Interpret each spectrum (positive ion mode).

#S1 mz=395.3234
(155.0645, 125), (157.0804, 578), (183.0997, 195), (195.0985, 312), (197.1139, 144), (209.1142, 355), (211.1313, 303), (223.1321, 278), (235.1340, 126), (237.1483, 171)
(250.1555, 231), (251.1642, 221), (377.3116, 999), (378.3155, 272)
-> Mass differences fit H2O to 377.3116. Observed at 6.1 min.

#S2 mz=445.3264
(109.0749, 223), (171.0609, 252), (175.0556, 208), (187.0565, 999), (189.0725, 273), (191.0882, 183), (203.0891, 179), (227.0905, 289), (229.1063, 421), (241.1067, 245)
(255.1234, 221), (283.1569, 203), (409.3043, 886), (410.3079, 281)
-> Mass differences fit 2 H2O to 409.3043. Observed at 6.2 min.

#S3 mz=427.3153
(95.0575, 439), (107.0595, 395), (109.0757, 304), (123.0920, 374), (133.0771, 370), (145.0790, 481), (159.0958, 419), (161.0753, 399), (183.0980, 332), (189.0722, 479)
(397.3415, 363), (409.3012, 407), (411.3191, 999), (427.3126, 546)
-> Fragments with one fitting formula: 123.0920 C7H11N2+, 109.0757 C6H9N2+, 107.0595 C6H7N2+. Observed at 6.3 min.

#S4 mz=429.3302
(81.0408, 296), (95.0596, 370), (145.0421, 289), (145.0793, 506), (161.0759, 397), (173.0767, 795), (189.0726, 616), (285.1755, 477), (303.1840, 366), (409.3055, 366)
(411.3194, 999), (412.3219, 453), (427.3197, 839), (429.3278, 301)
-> Mass differences fit H2O to 411.3194. Fragments with one fitting formula: 95.0596 C5H7N2+. Observed at 6.3 min.

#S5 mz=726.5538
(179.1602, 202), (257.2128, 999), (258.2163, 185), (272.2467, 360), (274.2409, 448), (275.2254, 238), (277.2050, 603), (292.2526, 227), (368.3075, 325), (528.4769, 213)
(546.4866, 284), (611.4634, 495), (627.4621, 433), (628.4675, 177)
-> Mass differences fit C6H12O6 to 546.4866. Tentatively the lipid HexCer 35:3;O3 (C41H75NO9, [M+H]+). This scan alone may not settle the call. (p = 0.69). Observed at 6.3 min.

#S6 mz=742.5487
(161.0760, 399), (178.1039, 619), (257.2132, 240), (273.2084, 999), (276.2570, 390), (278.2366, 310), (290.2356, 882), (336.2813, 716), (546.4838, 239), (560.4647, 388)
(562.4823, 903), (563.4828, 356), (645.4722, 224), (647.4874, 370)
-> Mass differences fit C6H12O6 to 562.4823. Observed at 6.3 min.

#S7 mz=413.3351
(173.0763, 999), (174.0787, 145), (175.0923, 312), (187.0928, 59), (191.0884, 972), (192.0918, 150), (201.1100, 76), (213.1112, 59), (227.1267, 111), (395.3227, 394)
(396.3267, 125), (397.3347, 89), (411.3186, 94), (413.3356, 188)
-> Mass differences fit H2O to 395.3227. Observed at 6.5 min.

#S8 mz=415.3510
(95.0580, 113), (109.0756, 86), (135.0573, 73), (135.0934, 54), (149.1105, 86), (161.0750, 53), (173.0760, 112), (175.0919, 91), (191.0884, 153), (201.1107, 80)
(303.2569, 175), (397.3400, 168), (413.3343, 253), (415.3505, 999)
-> Mass differences fit H2O to 397.3400. Fragments with one fitting formula: 109.0756 C6H9N2+. Observed at 6.6 min.

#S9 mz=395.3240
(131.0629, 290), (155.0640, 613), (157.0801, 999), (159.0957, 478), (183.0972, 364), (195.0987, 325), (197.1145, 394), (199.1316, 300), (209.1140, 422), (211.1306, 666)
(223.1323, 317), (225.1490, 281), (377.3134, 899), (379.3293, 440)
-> Mass differences fit H2O to 377.3134. Observed at 6.7 min.

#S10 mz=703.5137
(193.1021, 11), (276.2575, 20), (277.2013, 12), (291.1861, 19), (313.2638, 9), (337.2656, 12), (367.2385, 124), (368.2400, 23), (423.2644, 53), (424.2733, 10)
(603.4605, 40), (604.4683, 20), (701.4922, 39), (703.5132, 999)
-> Best ion formula, uncertain: C38H73NO8P+. Observed at 6.7 min.

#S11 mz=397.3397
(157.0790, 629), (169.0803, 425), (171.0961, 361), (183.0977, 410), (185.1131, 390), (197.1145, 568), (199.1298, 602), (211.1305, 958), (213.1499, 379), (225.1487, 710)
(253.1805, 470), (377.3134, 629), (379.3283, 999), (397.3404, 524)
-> Mass differences fit H2O to 379.3283. Observed at 6.7 min.

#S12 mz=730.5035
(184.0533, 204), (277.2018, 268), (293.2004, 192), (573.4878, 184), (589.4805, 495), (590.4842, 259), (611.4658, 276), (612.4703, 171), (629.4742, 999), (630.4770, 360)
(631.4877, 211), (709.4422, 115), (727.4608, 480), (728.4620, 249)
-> Mass differences fit C2H8NO4P to 589.4805. Best ion formula, uncertain: C39H73NO9P+. Observed at 6.8 min.

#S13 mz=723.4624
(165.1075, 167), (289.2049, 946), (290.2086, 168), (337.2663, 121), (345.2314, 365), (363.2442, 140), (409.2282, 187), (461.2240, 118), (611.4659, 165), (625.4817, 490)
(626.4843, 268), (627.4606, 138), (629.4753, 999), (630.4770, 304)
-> Mass differences fit H3PO4 to 625.4817. Observed at 6.9 min.

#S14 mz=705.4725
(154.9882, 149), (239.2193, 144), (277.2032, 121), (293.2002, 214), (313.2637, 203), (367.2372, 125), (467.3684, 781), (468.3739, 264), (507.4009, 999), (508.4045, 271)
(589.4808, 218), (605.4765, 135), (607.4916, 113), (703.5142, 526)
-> Mass differences fit H3PO4 to 607.4916. Observed at 6.9 min.

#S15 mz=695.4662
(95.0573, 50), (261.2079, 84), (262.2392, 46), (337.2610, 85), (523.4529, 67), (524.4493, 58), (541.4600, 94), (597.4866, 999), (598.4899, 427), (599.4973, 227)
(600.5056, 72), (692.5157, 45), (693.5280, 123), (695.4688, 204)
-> Mass differences fit H3PO4 to 597.4866. Probably PA 36:5, C39H67O8P, as [M+H]+. This scan alone may not settle the call. (p = 0.70). Observed at 6.9 min.

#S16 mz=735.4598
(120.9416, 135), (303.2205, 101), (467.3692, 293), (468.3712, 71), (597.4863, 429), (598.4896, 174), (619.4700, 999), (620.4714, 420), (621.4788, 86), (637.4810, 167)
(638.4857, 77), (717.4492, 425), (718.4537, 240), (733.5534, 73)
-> Mass differences fit H2O to 717.4492, H3PO4 to 637.4810. Best ion formula, uncertain: C39H69NaO9P+. This scan alone may not settle the call. Observed at 6.9 min.

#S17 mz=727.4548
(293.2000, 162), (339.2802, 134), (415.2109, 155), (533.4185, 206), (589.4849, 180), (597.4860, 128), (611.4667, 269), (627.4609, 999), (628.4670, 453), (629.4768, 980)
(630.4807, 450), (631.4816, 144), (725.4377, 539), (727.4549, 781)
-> Mass differences fit H3PO4 to 629.4768. Best ion formula, uncertain: C37H69NaO10P+. (p = 0.51). Observed at 6.9 min.

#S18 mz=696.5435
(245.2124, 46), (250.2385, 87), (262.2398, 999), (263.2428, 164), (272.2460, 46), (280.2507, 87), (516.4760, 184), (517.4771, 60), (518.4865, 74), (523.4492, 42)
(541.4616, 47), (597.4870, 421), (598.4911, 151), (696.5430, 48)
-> Mass differences fit C6H12O6 to 516.4760. Best ion formula, uncertain: C40H74NO8+. This ion alone may not settle the call. Observed at 7.0 min.

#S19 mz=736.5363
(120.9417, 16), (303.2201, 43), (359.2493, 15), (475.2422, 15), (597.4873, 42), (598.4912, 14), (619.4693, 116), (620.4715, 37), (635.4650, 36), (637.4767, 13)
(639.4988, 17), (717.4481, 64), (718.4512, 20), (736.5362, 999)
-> Probably HexCer 34:2;O3, C40H75NO9, as [M+Na]+. This ion alone may not settle the call. (p = 0.77). Observed at 7.0 min.

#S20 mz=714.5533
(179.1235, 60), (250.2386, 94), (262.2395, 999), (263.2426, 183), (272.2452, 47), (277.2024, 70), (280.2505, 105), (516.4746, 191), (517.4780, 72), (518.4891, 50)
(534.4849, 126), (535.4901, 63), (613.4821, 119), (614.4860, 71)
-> Best ion formula, uncertain: C40H76NO9+. Observed at 7.0 min.

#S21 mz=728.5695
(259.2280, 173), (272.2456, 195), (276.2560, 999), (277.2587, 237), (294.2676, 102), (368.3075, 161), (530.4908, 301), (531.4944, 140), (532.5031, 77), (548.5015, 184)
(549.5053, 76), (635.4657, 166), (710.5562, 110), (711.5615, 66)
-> Mass differences fit H2O to 710.5562. Best ion formula, uncertain: C41H78NO9+. This scan alone may not settle the call. Observed at 7.1 min.

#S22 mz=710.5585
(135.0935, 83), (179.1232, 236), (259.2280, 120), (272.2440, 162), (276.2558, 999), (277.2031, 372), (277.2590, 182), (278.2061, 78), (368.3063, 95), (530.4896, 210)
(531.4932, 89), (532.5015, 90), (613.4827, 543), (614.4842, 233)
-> Best ion formula, uncertain: C41H76NO8+. This scan alone may not settle the call. Observed at 7.1 min.

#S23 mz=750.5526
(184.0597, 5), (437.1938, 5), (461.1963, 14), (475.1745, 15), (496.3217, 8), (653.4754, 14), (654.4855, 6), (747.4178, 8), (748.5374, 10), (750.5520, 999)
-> Best ion formula, uncertain: C41H77NNaO9+. This scan alone may not settle the call. Observed at 7.2 min.

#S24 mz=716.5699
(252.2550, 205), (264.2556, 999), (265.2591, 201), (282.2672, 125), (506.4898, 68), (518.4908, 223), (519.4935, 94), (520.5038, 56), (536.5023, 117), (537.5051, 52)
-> Mass differences fit C6H12O6 to 536.5023. Best ion formula, uncertain: C40H78NO9+. This scan alone may not settle the call. Much of the strong signal is not assigned to this ion. Observed at 7.2 min.

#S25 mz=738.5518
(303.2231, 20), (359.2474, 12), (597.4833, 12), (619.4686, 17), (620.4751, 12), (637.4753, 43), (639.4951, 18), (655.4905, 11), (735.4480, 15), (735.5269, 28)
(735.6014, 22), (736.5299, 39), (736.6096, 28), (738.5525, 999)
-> Best ion formula, uncertain: C40H77NNaO9+. This ion alone may not settle the call. Observed at 7.2 min.

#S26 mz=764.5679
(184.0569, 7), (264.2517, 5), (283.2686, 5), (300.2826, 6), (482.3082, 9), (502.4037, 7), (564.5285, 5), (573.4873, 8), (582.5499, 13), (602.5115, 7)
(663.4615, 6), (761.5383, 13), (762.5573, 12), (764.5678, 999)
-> Mass differences fit C6H10O5 to 602.5115. Best ion formula, uncertain: C42H79NNaO9+. This ion alone may not settle the call. Observed at 7.4 min.

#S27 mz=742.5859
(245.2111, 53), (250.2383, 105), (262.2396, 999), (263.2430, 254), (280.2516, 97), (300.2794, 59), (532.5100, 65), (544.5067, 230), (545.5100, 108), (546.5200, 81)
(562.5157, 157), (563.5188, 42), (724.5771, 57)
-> Best ion formula, uncertain: C42H80NO9+. Observed at 7.4 min.

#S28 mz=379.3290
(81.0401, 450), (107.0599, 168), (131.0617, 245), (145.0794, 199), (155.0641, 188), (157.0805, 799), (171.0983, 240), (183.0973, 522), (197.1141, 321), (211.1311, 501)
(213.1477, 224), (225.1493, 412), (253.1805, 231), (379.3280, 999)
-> Fragments with one fitting formula: 107.0599 C6H7N2+. Observed at 7.4 min.

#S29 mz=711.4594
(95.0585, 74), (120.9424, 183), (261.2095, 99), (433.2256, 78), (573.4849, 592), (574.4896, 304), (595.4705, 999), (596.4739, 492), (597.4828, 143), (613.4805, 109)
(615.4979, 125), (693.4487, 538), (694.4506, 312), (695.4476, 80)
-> Mass differences fit H2O to 693.4487, H3PO4 to 613.4805. Observed at 7.5 min.

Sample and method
Organism listed for the study: Several mushrooms species
Acquired on: impact HD
This injection: material: mushroom fruiting body tissue; extract: methanol; setting: wild collected, mushroom festival, rural
Data set: Mount Pisgah Mushrooms 2019 Samples
Tags: Mushrooms, Mount Pisgah
